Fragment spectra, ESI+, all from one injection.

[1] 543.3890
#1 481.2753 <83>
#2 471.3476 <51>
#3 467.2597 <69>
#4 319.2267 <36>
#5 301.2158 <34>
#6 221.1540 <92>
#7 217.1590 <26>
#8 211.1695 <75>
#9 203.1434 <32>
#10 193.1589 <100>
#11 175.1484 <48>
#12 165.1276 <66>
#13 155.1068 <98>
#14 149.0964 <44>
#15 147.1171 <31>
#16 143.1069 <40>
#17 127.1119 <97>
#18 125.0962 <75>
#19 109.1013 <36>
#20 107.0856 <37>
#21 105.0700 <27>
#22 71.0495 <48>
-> Main product ions: 193.1589 C13H21O+, 155.1068 C9H15O2+, 127.1119 C8H15O+. Likely formula C30H54O8 ([M+H]+, ion C30H55O8+). Elutes at 7.4 min.

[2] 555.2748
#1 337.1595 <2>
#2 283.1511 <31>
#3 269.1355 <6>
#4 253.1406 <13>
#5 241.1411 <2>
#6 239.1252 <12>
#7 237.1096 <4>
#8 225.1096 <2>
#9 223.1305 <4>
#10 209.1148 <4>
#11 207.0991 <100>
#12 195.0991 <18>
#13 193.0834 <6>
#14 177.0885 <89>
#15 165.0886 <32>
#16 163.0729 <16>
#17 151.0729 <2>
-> Tentative formulas, best first: C26H44NaO11+, score 0.12. Elutes at 5.5 min.

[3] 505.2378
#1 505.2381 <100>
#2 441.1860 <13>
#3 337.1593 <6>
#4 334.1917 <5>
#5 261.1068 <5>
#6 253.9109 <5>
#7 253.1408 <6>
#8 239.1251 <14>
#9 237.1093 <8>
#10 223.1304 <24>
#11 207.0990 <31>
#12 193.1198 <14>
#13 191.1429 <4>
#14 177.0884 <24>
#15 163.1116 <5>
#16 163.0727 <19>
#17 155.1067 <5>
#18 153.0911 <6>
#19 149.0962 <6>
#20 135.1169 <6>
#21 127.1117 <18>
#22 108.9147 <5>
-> Fragments with one fitting formula: 155.1067 C9H15O2+, 149.0962 C10H13O+, 135.1169 C10H15+. Elutes at 6.3 min.

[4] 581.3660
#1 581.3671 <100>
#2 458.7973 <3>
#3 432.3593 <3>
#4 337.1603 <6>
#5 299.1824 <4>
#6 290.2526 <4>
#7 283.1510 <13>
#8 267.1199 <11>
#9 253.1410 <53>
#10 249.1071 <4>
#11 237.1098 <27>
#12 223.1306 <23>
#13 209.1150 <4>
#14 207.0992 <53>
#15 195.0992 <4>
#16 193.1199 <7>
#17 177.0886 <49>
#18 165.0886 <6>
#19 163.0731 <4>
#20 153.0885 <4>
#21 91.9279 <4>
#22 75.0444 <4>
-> Fragments with one fitting formula: 75.0444 C3H7O2+. Elutes at 5.8 min.

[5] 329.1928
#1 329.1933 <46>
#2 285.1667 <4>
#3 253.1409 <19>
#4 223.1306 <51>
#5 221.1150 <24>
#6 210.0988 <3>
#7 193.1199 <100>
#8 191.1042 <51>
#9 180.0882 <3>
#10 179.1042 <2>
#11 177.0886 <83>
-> No confident match or formula. Elutes at 7.8 min.

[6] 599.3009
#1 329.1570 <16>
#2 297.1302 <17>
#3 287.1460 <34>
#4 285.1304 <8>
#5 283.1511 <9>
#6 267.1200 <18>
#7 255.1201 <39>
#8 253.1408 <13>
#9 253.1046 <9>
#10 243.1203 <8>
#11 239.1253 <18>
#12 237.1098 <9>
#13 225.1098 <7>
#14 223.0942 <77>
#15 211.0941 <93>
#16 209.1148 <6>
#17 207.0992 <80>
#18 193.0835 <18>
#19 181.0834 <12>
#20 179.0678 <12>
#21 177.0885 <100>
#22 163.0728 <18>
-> Tentative formulas, best first: C28H48NaO12+, score 0.11. Elutes at 5.5 min.

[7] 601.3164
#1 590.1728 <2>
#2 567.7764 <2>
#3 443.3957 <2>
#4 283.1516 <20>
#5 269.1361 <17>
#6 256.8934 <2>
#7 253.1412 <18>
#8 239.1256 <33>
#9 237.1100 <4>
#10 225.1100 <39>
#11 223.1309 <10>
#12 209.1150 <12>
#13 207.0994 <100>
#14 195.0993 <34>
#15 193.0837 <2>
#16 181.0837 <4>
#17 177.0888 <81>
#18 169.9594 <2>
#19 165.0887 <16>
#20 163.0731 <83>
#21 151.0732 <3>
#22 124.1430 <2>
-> Tentative formulas, best first: C28H50NaO12+, score 0.11. Elutes at 5.1 min.

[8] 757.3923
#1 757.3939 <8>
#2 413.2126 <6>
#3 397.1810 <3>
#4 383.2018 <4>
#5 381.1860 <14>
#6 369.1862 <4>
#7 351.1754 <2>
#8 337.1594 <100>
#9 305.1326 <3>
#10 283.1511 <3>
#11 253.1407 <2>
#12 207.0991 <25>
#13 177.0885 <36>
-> Tentative formulas, best first: C43H58NaO10+, score 0.28. Elutes at 7.4 min.

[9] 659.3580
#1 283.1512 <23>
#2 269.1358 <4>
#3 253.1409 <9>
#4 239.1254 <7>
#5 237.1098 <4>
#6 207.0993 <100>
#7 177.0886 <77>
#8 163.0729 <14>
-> Tentative formulas, best first: C38H52NaO8+, score 0.10. Elutes at 7.2 min.

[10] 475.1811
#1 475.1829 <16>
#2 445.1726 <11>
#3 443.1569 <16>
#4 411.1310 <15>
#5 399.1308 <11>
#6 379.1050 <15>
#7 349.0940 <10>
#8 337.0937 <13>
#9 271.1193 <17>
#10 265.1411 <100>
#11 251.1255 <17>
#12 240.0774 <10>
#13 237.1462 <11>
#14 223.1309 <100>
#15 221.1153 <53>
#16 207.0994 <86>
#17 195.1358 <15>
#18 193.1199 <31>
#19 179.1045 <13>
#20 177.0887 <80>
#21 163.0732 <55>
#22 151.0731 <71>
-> Precursor loses CH2O to 445.1726, CH4O to 443.1569. Elutes at 5.3 min.

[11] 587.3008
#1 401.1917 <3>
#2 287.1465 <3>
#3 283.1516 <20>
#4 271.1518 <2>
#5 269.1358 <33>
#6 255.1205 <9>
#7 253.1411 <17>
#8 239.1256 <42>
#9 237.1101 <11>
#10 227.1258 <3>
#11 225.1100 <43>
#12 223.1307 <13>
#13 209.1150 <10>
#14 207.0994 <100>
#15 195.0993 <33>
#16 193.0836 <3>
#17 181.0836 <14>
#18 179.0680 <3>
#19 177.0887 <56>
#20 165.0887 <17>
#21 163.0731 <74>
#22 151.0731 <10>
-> Tentative formulas, best first: C27H48NaO12+, score 0.10. Elutes at 5.1 min.

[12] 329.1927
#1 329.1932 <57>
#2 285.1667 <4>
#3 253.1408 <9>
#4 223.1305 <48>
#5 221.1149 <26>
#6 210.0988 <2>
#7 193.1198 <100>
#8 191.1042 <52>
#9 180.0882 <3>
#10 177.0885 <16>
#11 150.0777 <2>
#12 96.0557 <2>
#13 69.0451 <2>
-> No annotation. Elutes at 6.0 min.

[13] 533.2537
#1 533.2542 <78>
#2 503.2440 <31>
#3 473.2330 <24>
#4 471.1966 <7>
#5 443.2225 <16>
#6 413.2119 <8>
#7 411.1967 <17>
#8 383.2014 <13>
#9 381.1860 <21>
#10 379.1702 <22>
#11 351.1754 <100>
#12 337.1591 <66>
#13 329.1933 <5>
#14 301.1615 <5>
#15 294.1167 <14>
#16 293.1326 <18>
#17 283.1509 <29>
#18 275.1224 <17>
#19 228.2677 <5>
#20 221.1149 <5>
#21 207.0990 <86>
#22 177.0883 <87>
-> Precursor loses CH2O to 503.2440, C2H4O2 to 473.2330. Elutes at 6.2 min.

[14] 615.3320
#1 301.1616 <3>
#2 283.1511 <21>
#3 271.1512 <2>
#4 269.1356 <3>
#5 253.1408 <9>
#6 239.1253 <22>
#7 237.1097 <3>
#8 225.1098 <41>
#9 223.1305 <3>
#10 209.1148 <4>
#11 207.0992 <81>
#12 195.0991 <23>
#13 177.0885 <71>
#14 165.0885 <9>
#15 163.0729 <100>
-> Tentative formulas, best first: C29H52NaO12+, score 0.20. Elutes at 6.3 min.

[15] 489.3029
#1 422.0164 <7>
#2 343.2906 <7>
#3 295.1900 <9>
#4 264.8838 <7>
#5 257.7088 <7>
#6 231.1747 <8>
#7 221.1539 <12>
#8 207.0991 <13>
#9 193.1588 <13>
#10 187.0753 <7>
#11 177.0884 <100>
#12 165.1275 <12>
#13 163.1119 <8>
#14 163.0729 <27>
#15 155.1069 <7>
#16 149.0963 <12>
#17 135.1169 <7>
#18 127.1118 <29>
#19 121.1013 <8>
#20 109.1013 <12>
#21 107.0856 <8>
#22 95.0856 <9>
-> Fragments with one fitting formula: 165.1275 C11H17O+, 163.1119 C11H15O+, 149.0963 C10H13O+, 127.1118 C8H15O+, 121.1013 C9H13+, 109.1013 C8H13+, 107.0856 C8H11+, 95.0856 C7H11+. Elutes at 7.9 min.

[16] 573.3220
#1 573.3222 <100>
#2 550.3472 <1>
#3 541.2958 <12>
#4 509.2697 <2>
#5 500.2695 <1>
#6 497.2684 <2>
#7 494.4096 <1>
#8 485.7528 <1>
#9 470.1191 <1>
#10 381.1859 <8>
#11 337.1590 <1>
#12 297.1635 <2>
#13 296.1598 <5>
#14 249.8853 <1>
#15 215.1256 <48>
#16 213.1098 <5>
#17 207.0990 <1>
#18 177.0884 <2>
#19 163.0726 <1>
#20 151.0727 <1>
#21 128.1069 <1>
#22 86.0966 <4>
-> Precursor loses CH4O to 541.2958. Fragments with one fitting formula: 86.0966 C5H12N+. Elutes at 6.2 min.

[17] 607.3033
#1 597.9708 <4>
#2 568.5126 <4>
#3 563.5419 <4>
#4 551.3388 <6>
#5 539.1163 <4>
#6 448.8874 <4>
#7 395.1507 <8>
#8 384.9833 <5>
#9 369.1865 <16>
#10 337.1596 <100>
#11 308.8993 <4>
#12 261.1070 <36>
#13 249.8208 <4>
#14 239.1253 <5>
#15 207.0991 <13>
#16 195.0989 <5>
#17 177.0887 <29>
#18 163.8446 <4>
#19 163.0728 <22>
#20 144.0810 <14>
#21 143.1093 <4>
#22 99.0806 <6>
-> Fragments with one fitting formula: 144.0810 C10H10N+, 99.0806 C6H11O+. Elutes at 6.5 min.

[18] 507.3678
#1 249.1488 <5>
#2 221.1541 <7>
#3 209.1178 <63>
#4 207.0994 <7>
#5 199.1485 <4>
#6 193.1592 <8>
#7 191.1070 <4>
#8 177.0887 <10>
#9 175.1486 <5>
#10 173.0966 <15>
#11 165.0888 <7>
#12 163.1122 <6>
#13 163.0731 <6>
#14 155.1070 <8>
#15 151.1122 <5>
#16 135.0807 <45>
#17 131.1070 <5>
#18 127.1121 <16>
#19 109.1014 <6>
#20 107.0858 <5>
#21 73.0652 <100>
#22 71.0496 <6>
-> Fragments with one fitting formula: 163.1122 C11H15O+, 155.1070 C9H15O2+, 135.0807 C9H11O+, 127.1121 C8H15O+, 109.1014 C8H13+, 107.0858 C8H11+, 73.0652 C4H9O+, 71.0496 C4H7O+. Elutes at 7.2 min.

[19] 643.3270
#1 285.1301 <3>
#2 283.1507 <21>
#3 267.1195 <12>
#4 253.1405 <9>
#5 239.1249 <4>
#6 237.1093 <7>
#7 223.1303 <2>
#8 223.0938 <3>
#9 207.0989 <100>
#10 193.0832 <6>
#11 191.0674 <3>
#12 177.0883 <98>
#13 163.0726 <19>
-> Tentative formulas, best first: C37H48NaO8+, score 0.08. Elutes at 7.1 min.

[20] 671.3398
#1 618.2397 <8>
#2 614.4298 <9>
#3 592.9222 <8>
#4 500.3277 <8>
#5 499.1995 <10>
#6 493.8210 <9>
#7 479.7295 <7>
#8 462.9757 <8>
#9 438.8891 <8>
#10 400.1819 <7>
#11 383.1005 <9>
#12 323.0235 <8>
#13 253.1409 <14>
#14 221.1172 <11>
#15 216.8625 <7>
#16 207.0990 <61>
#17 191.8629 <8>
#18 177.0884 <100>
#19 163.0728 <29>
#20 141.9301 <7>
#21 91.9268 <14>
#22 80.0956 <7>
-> Best ion formula, uncertain: C35H52NaO11+. Elutes at 7.7 min.

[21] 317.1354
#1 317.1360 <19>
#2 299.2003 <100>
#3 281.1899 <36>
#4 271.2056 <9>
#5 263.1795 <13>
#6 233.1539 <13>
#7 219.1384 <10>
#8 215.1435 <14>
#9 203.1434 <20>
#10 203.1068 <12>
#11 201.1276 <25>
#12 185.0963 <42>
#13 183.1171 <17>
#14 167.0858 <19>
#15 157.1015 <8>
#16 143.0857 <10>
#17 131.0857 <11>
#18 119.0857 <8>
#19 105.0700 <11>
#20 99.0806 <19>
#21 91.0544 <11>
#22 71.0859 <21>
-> Main product ions: 203.1434 C14H19O+, 201.1276 C14H17O+, 185.0963 C13H13O+, 167.0858 C13H11+, 99.0806 C6H11O+, 71.0859 C5H11+. Likely formula C16H22O5 ([M+Na]+, ion C16H22NaO5+). Elutes at 7.5 min.

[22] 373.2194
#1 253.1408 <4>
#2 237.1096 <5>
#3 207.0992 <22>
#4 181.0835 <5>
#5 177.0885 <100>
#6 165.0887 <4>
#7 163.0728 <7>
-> Best ion formula, uncertain: C15H29N6O5+. Elutes at 6.0 min.
Chance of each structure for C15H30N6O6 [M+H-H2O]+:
0.26 Hexa(methoxymethyl)melamine, COCN(COC)c1nc(N(COC)COC)nc(N(COC)COC)n1
0.74 none of these

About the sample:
Species: Methylobacter tundripaludum
Acquired on: Q-Exactive
Preparation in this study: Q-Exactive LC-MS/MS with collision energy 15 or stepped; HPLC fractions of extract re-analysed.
Genotype: knockout
Title: Methylobacter Natural Product Discovery
Accession: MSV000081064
